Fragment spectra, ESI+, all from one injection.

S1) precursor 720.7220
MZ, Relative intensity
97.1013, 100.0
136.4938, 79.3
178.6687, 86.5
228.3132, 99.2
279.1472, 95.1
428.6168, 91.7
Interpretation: Ion formula probably C47H94NO3+. This scan alone may not settle the call. Much of the strong signal is not assigned to this ion. RT = 1251 s Collision energy 30.

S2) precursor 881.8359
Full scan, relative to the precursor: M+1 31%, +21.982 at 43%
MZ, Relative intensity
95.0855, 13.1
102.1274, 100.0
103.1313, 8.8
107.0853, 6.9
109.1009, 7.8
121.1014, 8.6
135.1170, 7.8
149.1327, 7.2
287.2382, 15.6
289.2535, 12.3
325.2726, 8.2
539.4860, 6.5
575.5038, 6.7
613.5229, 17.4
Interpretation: Composition C55H110NO6+; not identified further. What was isolated is the M+1 isotope of that ion. Confidence 0.94. RT = 1252 s Collision energy 30.

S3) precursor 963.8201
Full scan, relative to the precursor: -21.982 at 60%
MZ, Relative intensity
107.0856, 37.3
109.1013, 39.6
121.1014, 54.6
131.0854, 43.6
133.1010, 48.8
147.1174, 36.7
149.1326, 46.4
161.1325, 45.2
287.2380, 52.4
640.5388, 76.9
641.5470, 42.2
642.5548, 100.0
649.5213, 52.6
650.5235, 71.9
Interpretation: Composition C62H108NO6+; not identified further. What was isolated is the M+1 isotope of that ion. Confidence 0.98. RT = 1249 s Collision energy 30.

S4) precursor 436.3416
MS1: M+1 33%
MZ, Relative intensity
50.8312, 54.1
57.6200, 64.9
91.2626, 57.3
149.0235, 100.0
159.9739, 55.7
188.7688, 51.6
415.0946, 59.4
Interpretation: Composition C26H46NO4+; not identified further. This scan alone may not settle the call. Much of the strong signal is not assigned to this ion. RT = 1249 s Collision energy 30.

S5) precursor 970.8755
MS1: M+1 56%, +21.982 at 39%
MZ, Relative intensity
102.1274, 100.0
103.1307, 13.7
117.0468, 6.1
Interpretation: Ion formula probably C62H116NO6+. Confidence 0.65. RT = 1250 s Collision energy 30.

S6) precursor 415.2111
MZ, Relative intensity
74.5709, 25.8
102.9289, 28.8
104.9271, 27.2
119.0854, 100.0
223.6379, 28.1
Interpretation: Ion formula probably C24H31O6+. This scan alone may not settle the call. Much of the strong signal is not assigned to this ion. RT = 1253 s Collision energy 30.

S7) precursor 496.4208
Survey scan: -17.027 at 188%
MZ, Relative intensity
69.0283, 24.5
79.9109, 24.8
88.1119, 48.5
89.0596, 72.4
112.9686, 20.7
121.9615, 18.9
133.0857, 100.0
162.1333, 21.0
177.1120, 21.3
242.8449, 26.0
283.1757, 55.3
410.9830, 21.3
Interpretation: Ion formula probably C26H58NO7+. Confidence 0.68. RT = 1249 s Collision energy 30.

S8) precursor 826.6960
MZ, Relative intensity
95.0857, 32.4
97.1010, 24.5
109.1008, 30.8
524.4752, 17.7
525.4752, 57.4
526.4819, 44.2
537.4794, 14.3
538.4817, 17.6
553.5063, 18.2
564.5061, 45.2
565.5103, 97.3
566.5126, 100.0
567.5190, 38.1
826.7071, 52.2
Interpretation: Ion formula probably C51H94NaO6+. What was isolated is the M+1 isotope of that ion. The spectrum may be mixed. RT = 1251 s Collision energy 30.

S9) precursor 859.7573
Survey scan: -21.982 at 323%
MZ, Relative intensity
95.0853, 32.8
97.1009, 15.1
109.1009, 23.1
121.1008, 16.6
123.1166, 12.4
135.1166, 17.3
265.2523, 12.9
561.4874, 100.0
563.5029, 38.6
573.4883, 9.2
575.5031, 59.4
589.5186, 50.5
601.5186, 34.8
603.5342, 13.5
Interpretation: Ion formula probably C54H100NO6+. RT = 1250 s Collision energy 30.

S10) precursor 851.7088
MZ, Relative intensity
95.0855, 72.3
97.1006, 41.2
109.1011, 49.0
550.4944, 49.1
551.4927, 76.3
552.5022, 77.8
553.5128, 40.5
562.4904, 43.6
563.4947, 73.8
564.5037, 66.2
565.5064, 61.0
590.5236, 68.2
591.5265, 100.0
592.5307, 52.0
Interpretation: Ion formula probably C53H96NaO6+. This scan alone may not settle the call. The spectrum may be mixed. RT = 1252 s Collision energy 30.

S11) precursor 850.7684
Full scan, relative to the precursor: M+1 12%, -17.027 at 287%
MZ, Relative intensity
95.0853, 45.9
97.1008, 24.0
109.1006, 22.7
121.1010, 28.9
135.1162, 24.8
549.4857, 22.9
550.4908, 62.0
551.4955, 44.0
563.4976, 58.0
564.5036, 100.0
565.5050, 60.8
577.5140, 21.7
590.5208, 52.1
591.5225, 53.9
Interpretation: Ion formula probably C53H102NO6+. What was isolated is the M+2 isotope of that ion. RT = 1249 s Collision energy 30.

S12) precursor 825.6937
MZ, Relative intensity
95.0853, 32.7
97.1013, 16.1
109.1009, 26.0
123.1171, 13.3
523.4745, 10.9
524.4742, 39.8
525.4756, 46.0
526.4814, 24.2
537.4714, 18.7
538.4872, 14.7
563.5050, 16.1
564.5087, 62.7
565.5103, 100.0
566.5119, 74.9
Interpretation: Composition C51H94NaO6+; not identified further. Much of the strong signal is not assigned to this ion. RT = 1252 s Collision energy 30.

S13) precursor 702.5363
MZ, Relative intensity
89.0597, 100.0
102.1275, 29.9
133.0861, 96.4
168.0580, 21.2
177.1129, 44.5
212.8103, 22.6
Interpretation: Ion formula probably C35H76NO12+. Class: Organooxygen compounds. Confidence 0.81. RT = 1248 s Collision energy 30.
Peak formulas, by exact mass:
  89.0597 C4H9O2+
  133.0861 C6H13O3+

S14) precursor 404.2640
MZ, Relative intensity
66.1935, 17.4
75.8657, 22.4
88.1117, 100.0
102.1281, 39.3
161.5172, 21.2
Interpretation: Ion formula probably C20H38NO7+. This scan alone may not settle the call. Confidence 0.77. RT = 1251 s Collision energy 30.
Peak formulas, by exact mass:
  88.1117 C5H14N+
  102.1281 C6H16N+

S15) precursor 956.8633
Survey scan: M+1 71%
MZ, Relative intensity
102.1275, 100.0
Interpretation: Ion formula probably C61H114NO6+. Confidence 0.82. RT = 1250 s Collision energy 30.

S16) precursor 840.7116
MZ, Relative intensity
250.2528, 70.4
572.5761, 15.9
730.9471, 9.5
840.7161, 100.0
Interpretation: Ion formula probably C52H96NaO6+. What was isolated is the M+1 isotope of that ion. RT = 1251 s Collision energy 30.

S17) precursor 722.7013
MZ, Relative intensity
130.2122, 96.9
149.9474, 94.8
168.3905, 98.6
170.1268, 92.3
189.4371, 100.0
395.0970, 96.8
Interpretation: Ion formula probably C46H92NO4+. This scan alone may not settle the call. Much of the strong signal is not assigned to this ion. RT = 1252 s Collision energy 30.

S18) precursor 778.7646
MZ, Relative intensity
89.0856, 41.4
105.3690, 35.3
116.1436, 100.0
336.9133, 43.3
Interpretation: Ion formula probably C50H100NO4+. Much of the strong signal is not assigned to this ion. RT = 1248 s Collision energy 30.

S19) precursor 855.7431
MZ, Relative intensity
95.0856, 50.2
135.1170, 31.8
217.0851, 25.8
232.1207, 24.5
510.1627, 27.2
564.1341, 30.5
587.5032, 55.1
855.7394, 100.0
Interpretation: Ion formula probably C55H99O6+. Confidence 0.88. RT = 1253 s Collision energy 30.
Peak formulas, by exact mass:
  95.0856 C7H11+
  135.1170 C10H15+
  217.0851 C13H13O3+
  587.5032 C38H67O4+
  855.7394 C55H99O6+ precursor

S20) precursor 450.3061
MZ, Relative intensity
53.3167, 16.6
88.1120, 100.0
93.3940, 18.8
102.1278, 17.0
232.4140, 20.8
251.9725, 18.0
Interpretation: Ion formula probably C22H44NO8+. Another ion of the same compound would help confirm this. Confidence 0.69. RT = 1251 s Collision energy 30.
Peak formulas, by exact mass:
  88.1120 C5H14N+
  102.1278 C6H16N+

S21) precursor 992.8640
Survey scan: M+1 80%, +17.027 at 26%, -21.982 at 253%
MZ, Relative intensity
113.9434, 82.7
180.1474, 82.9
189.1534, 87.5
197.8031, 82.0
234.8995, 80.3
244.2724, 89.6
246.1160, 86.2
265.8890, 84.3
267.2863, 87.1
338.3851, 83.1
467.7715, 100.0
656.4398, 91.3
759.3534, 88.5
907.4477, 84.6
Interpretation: Ion formula probably C64H114NO6+. Much of the strong signal is not assigned to this ion. RT = 1250 s Collision energy 30.

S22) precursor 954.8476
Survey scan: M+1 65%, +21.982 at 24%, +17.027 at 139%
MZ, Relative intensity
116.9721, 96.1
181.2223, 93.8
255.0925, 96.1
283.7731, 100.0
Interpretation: Ion formula probably C61H112NO6+. This scan alone may not settle the call. Much of the strong signal is not assigned to this ion. RT = 1250 s Collision energy 30.

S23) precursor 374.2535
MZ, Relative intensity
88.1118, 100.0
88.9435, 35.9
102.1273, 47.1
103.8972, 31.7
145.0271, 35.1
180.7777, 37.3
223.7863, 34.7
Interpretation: Ion formula probably C19H36NO6+. This scan alone may not settle the call. RT = 1251 s Collision energy 30.

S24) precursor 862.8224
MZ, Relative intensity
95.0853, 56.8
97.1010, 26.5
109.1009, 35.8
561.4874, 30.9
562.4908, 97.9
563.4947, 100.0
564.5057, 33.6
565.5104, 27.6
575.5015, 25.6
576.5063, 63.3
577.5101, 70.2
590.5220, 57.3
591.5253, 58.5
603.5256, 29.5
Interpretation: Ion formula probably C55H108NO5+. The call may need more than this one scan. The spectrum may be mixed. RT = 1251 s Collision energy 30.

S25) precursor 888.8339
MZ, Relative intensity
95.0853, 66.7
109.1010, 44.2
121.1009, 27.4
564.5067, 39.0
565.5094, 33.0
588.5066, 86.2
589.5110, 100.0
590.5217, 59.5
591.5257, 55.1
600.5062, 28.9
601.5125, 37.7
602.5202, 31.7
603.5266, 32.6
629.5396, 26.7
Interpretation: By mass alone: 121.1009 C9H13+, 109.1010 C8H13+, 95.0853 C7H11+. RT = 1251 s Collision energy 30.

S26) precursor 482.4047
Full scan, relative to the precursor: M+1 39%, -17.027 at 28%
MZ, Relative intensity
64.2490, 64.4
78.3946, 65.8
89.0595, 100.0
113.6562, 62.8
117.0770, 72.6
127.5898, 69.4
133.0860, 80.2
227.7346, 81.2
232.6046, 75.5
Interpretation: Composition C25H56NO7+; not identified further. This scan alone may not settle the call. Much of the strong signal is not assigned to this ion. RT = 1250 s Collision energy 30.

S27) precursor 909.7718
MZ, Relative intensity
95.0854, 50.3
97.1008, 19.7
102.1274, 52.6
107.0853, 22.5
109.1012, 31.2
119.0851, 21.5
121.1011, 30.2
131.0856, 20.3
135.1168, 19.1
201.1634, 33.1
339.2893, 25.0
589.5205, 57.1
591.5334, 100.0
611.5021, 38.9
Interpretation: Ion formula probably C58H102NO6+. What was isolated is the M+1 isotope of that ion. Confidence 0.73. RT = 1251 s Collision energy 30.

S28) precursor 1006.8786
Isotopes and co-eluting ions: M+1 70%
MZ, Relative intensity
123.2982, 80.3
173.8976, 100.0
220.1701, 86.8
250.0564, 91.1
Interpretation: Ion formula probably C65H116NO6+. This scan alone may not settle the call. Much of the strong signal is not assigned to this ion. RT = 1249 s Collision energy 30.

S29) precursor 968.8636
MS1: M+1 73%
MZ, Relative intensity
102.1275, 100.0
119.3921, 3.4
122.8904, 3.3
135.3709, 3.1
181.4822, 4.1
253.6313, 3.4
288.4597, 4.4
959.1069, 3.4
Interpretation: Ion formula probably C62H114NO6+. Confidence 0.72. RT = 1249 s Collision energy 30.

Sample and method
Sample origin: Caenorhabditis elegans
Instrument: Thermo Orbitrap ID-X Tribrid
Study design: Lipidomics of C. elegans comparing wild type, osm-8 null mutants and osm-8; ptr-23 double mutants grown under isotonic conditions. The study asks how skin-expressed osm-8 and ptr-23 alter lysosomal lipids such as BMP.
Method: positive mode lipidomics, C18
Material: whole worms (day 1 adults)
Genotype: wild type
Medium: NGM plates with OP50, 51 mM NaCl
Time: day 1 adult
Data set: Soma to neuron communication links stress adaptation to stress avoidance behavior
